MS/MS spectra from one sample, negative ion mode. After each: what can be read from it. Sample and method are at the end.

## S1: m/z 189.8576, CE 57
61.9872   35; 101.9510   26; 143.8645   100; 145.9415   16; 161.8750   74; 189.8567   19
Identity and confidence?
Reads as inorganic or metal-containing ion. RT = 112 s

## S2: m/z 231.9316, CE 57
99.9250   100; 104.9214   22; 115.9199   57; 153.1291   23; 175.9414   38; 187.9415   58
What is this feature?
Reads as inorganic or metal-containing ion. RT = 113 s

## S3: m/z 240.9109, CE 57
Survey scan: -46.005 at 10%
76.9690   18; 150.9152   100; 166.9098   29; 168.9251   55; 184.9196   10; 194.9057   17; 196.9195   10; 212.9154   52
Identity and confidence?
Reads as inorganic or metal-containing ion. RT = 114 s

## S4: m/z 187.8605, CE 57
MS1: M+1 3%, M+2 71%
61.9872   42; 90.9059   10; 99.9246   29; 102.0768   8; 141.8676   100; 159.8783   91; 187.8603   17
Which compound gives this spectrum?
Reads as inorganic or metal-containing ion. RT = 114 s

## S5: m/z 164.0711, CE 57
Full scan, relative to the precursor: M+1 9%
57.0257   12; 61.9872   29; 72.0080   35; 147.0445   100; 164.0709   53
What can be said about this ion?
Ion formula C9H10NO2-; adduct and structure open. This scan alone may not settle the call. RT = 114 s.
Assigned peaks: 164.0709: C9H10NO2- precursor; 147.0445: C9H7O2- (loss of NH3)

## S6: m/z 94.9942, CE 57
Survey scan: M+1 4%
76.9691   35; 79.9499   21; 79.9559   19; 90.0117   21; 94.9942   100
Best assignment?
Reads as inorganic or metal-containing ion. RT = 114 s

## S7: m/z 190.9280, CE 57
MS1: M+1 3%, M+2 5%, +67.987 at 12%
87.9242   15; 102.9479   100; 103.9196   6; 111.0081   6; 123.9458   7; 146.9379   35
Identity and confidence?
Reads as inorganic or metal-containing ion. RT = 116 s

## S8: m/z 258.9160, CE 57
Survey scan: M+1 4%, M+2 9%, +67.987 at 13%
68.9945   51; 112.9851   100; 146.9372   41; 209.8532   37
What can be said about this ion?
Reads as inorganic or metal-containing ion. RT = 116 s

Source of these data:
Mass spectrometer: Thermo Q Exactive HF hybrid Orbitrap
Study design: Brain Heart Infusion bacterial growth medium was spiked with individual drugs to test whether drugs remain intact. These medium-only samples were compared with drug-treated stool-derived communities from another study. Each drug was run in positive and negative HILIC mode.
Run type: blank
Study: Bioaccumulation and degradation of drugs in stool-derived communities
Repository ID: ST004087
